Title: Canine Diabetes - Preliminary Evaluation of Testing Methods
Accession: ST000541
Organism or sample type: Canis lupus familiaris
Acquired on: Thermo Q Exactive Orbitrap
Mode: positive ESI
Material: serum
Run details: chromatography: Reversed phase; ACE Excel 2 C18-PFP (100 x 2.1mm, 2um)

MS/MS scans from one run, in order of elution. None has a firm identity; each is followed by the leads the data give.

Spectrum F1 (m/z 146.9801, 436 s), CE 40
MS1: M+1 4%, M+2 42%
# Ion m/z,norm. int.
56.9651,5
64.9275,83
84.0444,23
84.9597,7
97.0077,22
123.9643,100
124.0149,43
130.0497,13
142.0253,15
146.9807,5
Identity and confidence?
Unknown.

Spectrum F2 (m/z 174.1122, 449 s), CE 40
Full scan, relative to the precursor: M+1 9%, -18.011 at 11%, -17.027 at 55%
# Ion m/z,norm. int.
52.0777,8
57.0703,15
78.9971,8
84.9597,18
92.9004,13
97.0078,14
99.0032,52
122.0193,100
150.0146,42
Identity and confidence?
Best ion formula, uncertain: C8H16NO3+. Some main peaks are unassigned, so the spectrum may be mixed.

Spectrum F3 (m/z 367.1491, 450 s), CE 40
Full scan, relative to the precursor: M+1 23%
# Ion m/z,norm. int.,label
85.0283,11,C4H5O2+
118.0647,21,C8H8N+
130.0651,33,C9H8N+
144.0807,25,C10H10N+
146.0595,100,C9H8NO+
156.0799,11,C11H10N+
188.0703,41,C11H10NO2+
229.0961,18,C13H13N2O2+
332.1132,15,C17H18NO6+ loss of H2O + NH3
349.1418,24,
What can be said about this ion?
[M+H]+ of C17H22N2O7; probably 1-beta-D-Glucopyranosyl-L-tryptophan, NC(Cc1cn(C2OC(CO)C(O)C(O)C2O)c2ccccc12)C(=O)O or a near isomer. (p = 0.80).
Possible structures for C17H22N2O7 [M+H]+ (probability): 1-beta-D-Glucopyranosyl-L-tryptophan, NC(Cc1cn(C2OC(CO)C(O)C(O)C2O)c2ccccc12)C(=O)O, p=32%; Tryptophan 2-C-mannoside, NC(Cc1c(C2OC(CO)C(O)C(O)C2O)[nH]c2ccccc12)C(=O)O, p=25%; NC(Cc1c[nH]c2ccccc12)C(=O)OC1C(O)OC(CO)C(O)C1O, p=5%; O=C(O)C(Cc1c[nH]c2ccccc12)NC1OC(CO)C(O)C(O)C1O, p=3%; not listed, p=35%

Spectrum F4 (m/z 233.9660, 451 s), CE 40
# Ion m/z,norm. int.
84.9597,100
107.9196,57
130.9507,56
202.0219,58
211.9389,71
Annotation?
Reads as inorganic or metal-containing ion. (p = 0.65)

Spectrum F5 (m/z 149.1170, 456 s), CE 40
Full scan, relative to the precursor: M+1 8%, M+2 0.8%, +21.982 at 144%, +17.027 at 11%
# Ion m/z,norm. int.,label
59.0494,63,C3H7O+ loss of C4H10O2
71.9295,5,
73.0647,100,C4H9O+ loss of C3H8O2
89.9398,3,
91.0542,8,
97.0077,5,
99.0036,8,
107.9504,2,
122.0195,18,
125.9607,9,
What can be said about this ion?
Likely formula C7H16O3 ([M+H]+, ion C7H17O3+). Likely class: Organooxygen compounds. (p = 0.80)

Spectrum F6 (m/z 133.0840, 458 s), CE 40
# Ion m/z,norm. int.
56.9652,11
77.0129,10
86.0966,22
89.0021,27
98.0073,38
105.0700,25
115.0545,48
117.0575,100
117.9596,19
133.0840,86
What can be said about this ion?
The ion is C9H10N+. The selected precursor is its M+1 isotope peak. (p = 0.92)

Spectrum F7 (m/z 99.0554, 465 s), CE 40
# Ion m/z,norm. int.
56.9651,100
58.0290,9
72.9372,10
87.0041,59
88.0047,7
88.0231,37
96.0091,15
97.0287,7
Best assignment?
Not annotated. The spectrum may be mixed.

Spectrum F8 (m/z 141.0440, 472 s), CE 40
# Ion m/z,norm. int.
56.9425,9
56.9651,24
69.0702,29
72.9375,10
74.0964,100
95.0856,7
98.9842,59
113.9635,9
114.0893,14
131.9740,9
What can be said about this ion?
Unknown. The spectrum may be mixed.

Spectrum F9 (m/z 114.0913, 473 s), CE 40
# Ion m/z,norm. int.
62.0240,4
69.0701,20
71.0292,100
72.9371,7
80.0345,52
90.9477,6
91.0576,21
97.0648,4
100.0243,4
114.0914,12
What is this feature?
Best ion formula, uncertain: C6H12NO+. This ion alone may not settle the call. Some main peaks are unassigned, so the spectrum may be mixed. The spectrum may be mixed.

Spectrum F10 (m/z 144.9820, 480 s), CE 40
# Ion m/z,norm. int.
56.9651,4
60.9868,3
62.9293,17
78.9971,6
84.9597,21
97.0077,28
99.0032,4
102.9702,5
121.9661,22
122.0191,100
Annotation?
Reads as inorganic or metal-containing ion. (p = 0.80) The spectrum may be mixed.

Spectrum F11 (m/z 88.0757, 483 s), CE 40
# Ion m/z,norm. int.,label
55.0546,2,
56.9652,18,
60.0446,5,C2H6NO+ loss of C2H4
70.0652,47,C4H8N+ loss of H2O
71.0128,3,
71.0492,4,C4H7O+ loss of NH3
72.0442,2,C3H6NO+ loss of CH4
72.0808,8,
74.9838,2,
88.0757,100,C4H10NO+ precursor
What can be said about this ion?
Likely formula C4H9NO ([M+H]+, ion C4H10NO+). (p = 0.87).
Possible structures for C4H9NO [M+H]+ (probability): N-ethylacetamide, CCNC(C)=O, p=43%; 3-methylazetidin-2-ol, CC1CNC1O, p=6%; 1-methylazetidin-2-ol, CN1CCC1O, p=6%; 2-methylazetidin-2-ol, CC1(O)CCN1, p=4%; not listed, p=41%

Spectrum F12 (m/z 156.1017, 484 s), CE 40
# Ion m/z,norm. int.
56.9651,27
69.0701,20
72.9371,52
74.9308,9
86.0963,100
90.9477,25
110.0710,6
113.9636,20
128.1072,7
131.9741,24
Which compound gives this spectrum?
The ion is C8H14NO2+. Some main peaks are unassigned, so the spectrum may be mixed. The spectrum may be mixed.

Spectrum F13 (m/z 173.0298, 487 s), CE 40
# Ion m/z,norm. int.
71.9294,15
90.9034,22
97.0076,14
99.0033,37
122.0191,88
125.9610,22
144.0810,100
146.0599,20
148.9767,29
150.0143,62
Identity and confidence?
Unassigned. The spectrum may be mixed.

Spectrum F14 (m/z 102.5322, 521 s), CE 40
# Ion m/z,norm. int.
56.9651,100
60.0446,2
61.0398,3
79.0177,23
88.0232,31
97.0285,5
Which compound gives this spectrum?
No confident match or formula. The spectrum may be mixed.

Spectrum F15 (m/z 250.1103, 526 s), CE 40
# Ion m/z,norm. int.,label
55.0546,15,C4H7+
58.0655,100,C3H8N+
64.9536,7,
70.9355,10,
117.0330,8,C8H5O+
120.0808,15,C8H10N+
141.1838,10,
152.0344,9,
203.9377,12,
What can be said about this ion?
Best ion formula, uncertain: C10H20NO4S+. (p = 0.71)
